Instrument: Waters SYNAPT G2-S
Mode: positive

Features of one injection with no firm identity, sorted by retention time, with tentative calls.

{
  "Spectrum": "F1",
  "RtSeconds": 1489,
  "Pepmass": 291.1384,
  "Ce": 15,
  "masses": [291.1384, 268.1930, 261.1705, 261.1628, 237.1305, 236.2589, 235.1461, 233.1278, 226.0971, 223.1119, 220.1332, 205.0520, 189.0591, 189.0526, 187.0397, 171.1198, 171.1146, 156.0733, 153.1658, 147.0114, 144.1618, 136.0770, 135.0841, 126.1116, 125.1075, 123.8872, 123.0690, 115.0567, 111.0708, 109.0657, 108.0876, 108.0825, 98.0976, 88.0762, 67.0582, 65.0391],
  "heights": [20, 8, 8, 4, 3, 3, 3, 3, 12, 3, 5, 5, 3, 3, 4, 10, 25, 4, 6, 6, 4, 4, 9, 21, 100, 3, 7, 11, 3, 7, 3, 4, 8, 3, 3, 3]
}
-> Low-mass fragments fit 125.1075 C7H13N2+, 98.0976 C6H12N+.

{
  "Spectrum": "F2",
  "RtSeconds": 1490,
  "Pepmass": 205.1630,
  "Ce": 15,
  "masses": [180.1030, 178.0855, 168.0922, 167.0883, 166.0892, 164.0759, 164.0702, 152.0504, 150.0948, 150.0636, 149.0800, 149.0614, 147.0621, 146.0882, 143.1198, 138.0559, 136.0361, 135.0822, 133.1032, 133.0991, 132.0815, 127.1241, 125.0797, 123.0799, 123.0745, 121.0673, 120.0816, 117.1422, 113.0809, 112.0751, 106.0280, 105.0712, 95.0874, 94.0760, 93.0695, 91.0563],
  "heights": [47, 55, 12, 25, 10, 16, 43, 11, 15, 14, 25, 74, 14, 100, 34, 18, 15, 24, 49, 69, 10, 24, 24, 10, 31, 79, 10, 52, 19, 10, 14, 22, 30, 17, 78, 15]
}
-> Neutral losses: C3H9N to 146.0882.

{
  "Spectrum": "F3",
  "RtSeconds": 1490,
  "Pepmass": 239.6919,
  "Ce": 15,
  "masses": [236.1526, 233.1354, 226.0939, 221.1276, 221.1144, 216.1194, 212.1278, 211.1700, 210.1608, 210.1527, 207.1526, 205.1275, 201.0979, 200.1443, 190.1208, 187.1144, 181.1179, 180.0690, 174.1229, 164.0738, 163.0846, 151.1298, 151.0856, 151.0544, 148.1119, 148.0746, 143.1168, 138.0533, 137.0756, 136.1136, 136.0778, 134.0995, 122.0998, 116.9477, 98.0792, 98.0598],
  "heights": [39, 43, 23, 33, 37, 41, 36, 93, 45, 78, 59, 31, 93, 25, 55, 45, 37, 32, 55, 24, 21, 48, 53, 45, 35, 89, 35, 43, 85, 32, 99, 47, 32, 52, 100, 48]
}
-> Not annotated.

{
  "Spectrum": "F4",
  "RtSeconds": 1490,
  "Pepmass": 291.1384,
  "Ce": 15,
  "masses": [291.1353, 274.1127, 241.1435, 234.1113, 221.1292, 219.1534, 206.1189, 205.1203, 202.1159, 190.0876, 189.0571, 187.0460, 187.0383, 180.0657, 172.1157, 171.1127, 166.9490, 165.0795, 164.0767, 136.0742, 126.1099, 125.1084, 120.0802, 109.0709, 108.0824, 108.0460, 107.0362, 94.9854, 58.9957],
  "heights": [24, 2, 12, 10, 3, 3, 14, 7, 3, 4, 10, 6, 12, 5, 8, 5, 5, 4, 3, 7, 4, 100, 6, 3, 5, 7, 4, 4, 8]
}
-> Low-mass fragments fit 125.1084 C7H13N2+. Formula candidates: C12H23N2O4S+, score 0.11.

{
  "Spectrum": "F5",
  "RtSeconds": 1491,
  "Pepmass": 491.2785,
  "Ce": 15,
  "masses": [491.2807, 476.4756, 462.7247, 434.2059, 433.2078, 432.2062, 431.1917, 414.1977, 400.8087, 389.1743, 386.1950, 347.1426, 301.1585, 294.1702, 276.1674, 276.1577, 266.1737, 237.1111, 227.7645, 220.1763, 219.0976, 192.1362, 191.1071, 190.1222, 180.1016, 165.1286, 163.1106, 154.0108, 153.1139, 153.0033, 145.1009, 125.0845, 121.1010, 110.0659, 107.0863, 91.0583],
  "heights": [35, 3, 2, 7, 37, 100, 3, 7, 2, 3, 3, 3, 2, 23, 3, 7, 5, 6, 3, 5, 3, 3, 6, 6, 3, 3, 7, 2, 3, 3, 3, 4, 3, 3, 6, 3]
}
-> Neutral losses: C3H9N to 432.2062. Low-mass fragments fit 107.0863 C8H11+.

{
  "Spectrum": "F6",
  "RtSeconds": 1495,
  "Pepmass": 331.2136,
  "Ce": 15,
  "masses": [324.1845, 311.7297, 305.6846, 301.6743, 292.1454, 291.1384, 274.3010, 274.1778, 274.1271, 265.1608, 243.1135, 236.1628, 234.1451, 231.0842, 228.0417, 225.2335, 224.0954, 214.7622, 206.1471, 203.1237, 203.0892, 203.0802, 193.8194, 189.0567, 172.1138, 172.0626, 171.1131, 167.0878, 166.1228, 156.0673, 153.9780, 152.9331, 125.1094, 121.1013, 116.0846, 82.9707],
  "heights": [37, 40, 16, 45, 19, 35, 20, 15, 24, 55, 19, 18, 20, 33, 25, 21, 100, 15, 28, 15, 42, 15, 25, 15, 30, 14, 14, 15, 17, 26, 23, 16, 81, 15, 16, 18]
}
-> Low-mass fragments fit 121.1013 C9H13+.

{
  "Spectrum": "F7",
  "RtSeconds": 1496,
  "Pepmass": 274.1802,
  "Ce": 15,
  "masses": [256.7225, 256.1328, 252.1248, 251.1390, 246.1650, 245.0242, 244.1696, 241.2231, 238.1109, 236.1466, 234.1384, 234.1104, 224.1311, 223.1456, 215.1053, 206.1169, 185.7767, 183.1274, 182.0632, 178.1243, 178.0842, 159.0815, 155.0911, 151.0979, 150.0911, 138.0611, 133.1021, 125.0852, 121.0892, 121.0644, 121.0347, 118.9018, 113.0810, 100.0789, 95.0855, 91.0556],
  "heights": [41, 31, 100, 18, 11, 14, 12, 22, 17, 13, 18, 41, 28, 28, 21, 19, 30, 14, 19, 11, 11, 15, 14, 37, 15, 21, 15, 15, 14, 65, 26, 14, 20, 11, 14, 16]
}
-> Not annotated. The spectrum may be mixed.

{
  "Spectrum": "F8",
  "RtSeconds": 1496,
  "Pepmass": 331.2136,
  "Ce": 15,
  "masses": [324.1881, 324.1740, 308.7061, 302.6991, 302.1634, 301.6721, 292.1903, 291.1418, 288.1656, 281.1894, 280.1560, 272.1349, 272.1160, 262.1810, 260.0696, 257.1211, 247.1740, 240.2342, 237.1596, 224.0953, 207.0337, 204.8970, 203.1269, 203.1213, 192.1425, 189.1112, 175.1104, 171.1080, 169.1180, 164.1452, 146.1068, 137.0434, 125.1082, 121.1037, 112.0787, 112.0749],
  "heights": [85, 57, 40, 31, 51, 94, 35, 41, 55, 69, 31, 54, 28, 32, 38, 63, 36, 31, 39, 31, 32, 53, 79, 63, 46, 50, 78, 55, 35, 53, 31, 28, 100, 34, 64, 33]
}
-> Low-mass fragments fit 125.1082 C7H13N2+.

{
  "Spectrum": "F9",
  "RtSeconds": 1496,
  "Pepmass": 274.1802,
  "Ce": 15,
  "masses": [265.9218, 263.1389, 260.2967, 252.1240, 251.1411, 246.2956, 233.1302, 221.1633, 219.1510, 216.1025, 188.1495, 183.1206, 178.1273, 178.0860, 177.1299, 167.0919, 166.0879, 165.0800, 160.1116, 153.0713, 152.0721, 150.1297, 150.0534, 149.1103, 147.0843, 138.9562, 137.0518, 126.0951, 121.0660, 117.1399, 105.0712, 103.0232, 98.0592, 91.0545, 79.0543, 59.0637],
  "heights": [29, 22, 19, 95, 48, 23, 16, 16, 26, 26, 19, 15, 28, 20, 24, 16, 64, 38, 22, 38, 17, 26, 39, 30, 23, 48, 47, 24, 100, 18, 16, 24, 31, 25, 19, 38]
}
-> Low-mass fragments fit 117.1399 C6H17N2+. The spectrum may be mixed.

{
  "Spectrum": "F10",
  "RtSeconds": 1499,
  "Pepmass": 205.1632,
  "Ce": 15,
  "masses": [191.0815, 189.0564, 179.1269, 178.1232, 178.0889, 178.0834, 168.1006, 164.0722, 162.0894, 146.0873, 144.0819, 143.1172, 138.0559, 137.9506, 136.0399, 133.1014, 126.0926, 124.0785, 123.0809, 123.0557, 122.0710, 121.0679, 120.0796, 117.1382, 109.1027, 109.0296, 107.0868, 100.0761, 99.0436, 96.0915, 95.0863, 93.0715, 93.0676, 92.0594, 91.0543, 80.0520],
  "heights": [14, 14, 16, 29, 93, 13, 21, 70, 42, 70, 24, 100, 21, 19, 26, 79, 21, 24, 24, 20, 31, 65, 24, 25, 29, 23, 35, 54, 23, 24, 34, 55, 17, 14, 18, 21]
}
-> Low-mass fragments fit 117.1382 C6H17N2+.

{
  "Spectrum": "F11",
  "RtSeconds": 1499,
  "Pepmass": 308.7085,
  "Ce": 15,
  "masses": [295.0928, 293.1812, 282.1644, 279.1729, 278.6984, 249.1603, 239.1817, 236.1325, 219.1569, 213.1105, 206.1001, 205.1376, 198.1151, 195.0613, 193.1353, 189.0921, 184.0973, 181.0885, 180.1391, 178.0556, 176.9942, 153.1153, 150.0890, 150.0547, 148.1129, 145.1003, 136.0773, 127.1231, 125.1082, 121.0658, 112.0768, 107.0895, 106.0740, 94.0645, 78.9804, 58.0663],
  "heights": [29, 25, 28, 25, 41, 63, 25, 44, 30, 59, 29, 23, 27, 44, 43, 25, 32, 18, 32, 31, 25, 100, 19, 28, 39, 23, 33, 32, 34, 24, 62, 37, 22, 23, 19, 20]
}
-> Neutral losses: CH2O to 278.6984. Low-mass fragments fit 58.0663 C3H8N+. The spectrum may be mixed.

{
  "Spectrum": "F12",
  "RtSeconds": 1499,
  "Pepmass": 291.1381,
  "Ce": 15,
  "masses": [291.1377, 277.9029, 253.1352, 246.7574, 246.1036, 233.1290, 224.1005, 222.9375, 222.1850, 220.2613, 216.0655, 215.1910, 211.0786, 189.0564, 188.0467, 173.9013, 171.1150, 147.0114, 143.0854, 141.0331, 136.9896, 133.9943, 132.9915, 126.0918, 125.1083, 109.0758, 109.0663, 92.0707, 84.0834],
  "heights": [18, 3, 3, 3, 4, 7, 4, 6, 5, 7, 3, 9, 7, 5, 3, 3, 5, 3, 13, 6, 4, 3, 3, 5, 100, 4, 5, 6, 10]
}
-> Low-mass fragments fit 125.1083 C7H13N2+, 92.0707 C3H10NO2+.

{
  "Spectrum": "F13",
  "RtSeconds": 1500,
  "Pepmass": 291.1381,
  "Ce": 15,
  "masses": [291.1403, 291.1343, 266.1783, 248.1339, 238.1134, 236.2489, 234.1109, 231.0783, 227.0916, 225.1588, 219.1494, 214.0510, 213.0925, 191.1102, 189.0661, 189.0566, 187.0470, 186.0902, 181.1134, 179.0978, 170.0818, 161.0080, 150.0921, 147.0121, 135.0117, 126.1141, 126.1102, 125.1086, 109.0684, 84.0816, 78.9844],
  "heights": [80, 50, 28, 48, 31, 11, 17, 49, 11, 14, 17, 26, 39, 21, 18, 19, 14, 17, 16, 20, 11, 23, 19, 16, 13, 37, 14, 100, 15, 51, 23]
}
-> Neutral losses: HNCO to 248.1339, C6H6 to 213.0925. Low-mass fragments fit 125.1086 C7H13N2+, 84.0816 C5H10N+. Possible markers: 84.0816 (lysine or pipecolate immonium).
